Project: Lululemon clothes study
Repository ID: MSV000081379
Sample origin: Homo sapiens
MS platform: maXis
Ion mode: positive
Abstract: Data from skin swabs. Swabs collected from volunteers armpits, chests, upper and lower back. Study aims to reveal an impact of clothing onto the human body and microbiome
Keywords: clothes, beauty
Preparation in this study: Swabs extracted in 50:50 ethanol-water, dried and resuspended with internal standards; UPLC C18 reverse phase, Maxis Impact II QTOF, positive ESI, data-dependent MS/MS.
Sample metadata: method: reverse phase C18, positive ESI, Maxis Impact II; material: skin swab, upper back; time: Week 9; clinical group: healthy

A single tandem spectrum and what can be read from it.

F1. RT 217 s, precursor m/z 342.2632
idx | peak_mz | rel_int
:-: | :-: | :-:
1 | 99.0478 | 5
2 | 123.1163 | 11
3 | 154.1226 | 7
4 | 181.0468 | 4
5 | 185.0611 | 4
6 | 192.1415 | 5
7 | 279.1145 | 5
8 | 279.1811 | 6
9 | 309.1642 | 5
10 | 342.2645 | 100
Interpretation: Ion formula probably C19H36NO4+. This spectrum alone may not be enough to confirm it.
